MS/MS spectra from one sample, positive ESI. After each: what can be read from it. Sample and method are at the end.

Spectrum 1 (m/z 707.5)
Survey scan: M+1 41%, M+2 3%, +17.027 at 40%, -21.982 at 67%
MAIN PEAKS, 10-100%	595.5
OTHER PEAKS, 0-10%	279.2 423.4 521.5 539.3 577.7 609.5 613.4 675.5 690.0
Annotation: Ion formula probably C38H69NaO8P+. This ion alone may not settle the call. Elutes at 41.4 min. Energy setting: 35.

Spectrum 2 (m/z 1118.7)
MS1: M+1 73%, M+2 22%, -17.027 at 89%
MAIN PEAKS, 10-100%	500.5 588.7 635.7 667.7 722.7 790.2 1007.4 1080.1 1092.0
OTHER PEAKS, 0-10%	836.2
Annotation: Ion formula probably C60H96N9O11+. This ion alone may not settle the call. Elutes at 41.5 min. Energy setting: 35.

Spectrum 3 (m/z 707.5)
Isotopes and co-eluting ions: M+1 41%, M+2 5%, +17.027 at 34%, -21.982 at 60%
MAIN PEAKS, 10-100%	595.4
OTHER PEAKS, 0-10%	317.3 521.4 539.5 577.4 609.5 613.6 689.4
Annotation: Ion formula probably C38H69NaO8P+. This ion alone may not settle the call. Elutes at 41.2 min. Energy setting: 35.

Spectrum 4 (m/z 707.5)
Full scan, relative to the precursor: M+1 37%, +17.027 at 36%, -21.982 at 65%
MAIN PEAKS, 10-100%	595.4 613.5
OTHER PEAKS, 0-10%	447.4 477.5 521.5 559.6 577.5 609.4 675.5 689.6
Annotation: A weak lead: PA 35:3, C38H69O8P, [M+Na]+. This ion alone may not settle the call. Estimated probability 0.59. Elutes at 41.3 min. Energy setting: 35.

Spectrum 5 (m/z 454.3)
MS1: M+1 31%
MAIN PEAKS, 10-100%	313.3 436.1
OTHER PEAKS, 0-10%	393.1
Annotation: Ion formula probably C21H45NO7P+. This scan alone may not settle the call. Elutes at 41.3 min. Energy setting: 35.

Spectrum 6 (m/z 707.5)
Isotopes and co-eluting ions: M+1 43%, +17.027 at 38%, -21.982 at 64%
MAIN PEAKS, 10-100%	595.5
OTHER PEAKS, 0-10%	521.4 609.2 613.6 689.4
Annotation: Ion formula probably C38H69NaO8P+. This ion alone may not settle the call. Elutes at 41.1 min. Energy setting: 35.

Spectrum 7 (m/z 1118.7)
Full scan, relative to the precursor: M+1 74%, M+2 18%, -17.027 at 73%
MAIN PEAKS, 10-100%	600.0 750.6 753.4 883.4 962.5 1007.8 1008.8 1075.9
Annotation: Ion formula probably C60H96N9O11+. This ion alone may not settle the call. Elutes at 41.6 min. Energy setting: 35.

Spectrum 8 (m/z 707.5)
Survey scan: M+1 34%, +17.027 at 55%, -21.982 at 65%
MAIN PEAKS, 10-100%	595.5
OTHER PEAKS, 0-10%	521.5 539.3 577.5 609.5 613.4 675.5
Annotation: Ion formula probably C40H68O8P+. Estimated probability 0.64. Elutes at 41.1 min. Energy setting: 35.
Chance of each structure for C40H67O8P [M+H]+: CCC=CCC=CCC=CCC=CCC=CCCCCCC(=O)OC(COC(=O)CCCCCCCC=CCCCC)COP(=O)(O)OC, p=0.16 | CCC=CCC=CCC=CCCCCCCCC(=O)OCC(COP(=O)(O)OC)OC(=O)CCCCCCCC=CCC=CCC=CCC, p=0.08 | CCC=CCC=CCC=CCCCCCCCCCC(=O)OC(COC(=O)CCCCCC=CCC=CCC=CCC)COP(=O)(O)OC, p=0.07 | CCC=CCC=CCC=CCC=CCCCCC(=O)OC(COC(=O)CCCCCCCC=CCC=CCCCCC)COP(=O)(O)OC, p=0.06 | CCC=CCC=CCC=CCC=CCCC(=O)OC(COC(=O)CCCCCCCCCC=CCC=CCCCCC)COP(=O)(O)OC, p=0.06 | something else, p=0.57

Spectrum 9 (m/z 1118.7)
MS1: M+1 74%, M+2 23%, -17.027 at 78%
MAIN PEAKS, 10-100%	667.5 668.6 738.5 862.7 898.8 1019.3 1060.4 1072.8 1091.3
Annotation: Ion formula probably C60H96N9O11+. This ion alone may not settle the call. Elutes at 41.6 min. Energy setting: 35.

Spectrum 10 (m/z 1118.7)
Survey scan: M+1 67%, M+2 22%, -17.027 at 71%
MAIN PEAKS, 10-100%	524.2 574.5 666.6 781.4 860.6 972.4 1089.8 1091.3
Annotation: Ion formula probably C60H96N9O11+. This ion alone may not settle the call. Estimated probability 0.61. Elutes at 41.5 min. Energy setting: 35.

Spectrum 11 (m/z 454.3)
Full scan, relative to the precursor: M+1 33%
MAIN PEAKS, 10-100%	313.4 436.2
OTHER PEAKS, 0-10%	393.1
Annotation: Ion formula probably C21H45NO7P+. This scan alone may not settle the call. Elutes at 41.3 min. Energy setting: 35.

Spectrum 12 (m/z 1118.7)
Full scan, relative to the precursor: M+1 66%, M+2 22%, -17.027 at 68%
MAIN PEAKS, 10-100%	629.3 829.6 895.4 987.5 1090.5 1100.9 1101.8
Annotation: Ion formula probably C60H96N9O11+. This ion alone may not settle the call. Elutes at 41.5 min. Energy setting: 35.

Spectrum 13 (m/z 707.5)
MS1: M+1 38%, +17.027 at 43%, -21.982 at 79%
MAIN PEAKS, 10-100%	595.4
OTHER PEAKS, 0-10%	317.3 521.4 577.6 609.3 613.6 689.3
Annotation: A weak lead: PA 35:3, C38H69O8P, [M+Na]+. This ion alone may not settle the call. Estimated probability 0.54. Elutes at 41.3 min. Energy setting: 35.

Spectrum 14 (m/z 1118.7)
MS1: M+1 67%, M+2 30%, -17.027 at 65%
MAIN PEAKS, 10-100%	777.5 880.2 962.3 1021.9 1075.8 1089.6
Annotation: Ion formula probably C60H96N9O11+. This ion alone may not settle the call. Elutes at 41.7 min. Energy setting: 35.

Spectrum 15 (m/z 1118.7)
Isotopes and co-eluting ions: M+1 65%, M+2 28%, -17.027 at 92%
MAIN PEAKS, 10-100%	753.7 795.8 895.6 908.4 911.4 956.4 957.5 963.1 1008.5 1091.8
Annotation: Ion formula probably C60H96N9O11+. This ion alone may not settle the call. Elutes at 41.0 min. Energy setting: 35.

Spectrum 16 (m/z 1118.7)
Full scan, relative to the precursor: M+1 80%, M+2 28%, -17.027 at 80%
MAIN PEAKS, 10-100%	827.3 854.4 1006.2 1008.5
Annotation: Ion formula probably C60H96N9O11+. This ion alone may not settle the call. Elutes at 41.4 min. Energy setting: 35.

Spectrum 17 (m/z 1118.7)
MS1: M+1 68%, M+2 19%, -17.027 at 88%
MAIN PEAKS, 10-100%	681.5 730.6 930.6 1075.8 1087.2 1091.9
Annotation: Ion formula probably C60H96N9O11+. This ion alone may not settle the call. Elutes at 41.3 min. Energy setting: 35.

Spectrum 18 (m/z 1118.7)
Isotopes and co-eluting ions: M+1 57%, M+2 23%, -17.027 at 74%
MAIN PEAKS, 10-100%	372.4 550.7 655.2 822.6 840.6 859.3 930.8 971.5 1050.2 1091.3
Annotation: Ion formula probably C60H96N9O11+. This ion alone may not settle the call. Estimated probability 0.69. Elutes at 41.4 min. Energy setting: 35.

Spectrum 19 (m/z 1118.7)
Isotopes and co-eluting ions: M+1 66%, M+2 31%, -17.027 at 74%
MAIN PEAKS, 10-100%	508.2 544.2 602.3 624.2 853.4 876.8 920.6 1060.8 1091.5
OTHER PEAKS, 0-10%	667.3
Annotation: Ion formula probably C60H96N9O11+. This ion alone may not settle the call. Elutes at 41.2 min. Energy setting: 35.

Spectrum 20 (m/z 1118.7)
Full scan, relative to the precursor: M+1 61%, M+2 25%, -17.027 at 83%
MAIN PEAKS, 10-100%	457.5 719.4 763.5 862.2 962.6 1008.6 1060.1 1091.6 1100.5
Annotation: Ion formula probably C60H96N9O11+. This ion alone may not settle the call. Elutes at 41.3 min. Energy setting: 35.

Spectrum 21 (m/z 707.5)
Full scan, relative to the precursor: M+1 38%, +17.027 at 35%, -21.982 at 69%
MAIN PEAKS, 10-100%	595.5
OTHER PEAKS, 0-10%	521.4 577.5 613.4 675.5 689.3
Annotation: Ion formula probably C38H69NaO8P+. This ion alone may not settle the call. Elutes at 41.6 min. Energy setting: 35.

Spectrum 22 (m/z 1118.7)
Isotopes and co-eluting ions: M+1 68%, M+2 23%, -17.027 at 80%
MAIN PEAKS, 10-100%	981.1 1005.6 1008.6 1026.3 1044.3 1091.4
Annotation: Ion formula probably C60H96N9O11+. This ion alone may not settle the call. Elutes at 41.6 min. Energy setting: 35.

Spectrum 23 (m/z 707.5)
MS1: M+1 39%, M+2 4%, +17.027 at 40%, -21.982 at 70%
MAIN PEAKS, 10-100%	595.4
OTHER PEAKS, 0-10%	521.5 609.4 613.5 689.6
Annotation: A weak lead: PA 35:3, C38H69O8P, [M+Na]+. This ion alone may not settle the call. Estimated probability 0.68. Elutes at 41.2 min. Energy setting: 35.

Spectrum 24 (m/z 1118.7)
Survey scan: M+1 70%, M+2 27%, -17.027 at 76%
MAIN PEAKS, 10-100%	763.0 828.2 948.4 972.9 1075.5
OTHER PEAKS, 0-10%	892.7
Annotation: Ion formula probably C60H96N9O11+. This ion alone may not settle the call. Elutes at 41.4 min. Energy setting: 35.

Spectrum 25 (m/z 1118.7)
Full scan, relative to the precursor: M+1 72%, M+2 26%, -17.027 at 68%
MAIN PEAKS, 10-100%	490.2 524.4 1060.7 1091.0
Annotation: Ion formula probably C60H96N9O11+. This ion alone may not settle the call. Elutes at 41.1 min. Energy setting: 35.

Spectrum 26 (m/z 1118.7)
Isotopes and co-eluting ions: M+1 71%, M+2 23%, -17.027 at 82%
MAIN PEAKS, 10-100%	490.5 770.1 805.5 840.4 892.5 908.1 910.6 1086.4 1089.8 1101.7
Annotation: Ion formula probably C60H96N9O11+. This ion alone may not settle the call. Elutes at 41.1 min. Energy setting: 35.

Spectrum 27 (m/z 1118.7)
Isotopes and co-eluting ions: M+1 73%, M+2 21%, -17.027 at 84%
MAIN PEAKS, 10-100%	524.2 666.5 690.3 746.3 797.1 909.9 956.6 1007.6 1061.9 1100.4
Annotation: Ion formula probably C60H96N9O11+. This ion alone may not settle the call. Elutes at 41.3 min. Energy setting: 35.

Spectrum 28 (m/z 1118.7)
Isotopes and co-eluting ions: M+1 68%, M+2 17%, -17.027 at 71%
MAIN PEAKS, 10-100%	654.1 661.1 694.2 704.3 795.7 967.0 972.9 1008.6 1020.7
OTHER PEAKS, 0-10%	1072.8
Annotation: Ion formula probably C60H96N9O11+. This ion alone may not settle the call. Elutes at 41.1 min. Energy setting: 35.

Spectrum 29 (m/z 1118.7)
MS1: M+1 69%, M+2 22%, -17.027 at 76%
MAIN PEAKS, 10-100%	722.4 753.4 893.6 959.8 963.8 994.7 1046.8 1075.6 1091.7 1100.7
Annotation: Ion formula probably C60H96N9O11+. This ion alone may not settle the call. Estimated probability 0.76. Elutes at 41.2 min. Energy setting: 35.

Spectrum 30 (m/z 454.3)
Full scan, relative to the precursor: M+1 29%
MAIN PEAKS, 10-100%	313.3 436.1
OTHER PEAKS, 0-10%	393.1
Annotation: Ion formula probably C21H45NO7P+. Elutes at 41.3 min. Energy setting: 35.

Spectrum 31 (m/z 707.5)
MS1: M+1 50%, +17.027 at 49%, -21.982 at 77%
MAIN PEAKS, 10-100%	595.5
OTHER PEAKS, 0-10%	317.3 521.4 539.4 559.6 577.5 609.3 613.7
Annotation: Ion formula probably C38H69NaO8P+. This ion alone may not settle the call. Elutes at 41.2 min. Energy setting: 35.

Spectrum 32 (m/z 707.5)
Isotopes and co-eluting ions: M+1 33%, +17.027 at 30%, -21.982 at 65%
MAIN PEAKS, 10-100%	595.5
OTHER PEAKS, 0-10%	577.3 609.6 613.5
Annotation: Ion formula probably C38H69NaO8P+. This ion alone may not settle the call. Elutes at 41.3 min. Energy setting: 35.

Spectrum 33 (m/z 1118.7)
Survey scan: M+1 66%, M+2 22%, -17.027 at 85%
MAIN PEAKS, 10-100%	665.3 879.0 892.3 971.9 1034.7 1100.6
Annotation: Ion formula probably C60H96N9O11+. This ion alone may not settle the call. Elutes at 41.2 min. Energy setting: 35.

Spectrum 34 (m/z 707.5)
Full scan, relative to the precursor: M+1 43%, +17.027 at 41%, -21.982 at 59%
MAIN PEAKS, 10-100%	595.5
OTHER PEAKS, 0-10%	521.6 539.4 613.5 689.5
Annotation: Ion formula probably C38H69NaO8P+. This ion alone may not settle the call. Elutes at 41.2 min. Energy setting: 35.

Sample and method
Study organism: Brassica oleracea var. capitata
Acquired on: LTQ-FT (Thermo Fisher Scientific)
Sample metadata: tissue: leaf; cultivar: Kinkei201gou; organism: Brassica oleracea var. capitata
Project: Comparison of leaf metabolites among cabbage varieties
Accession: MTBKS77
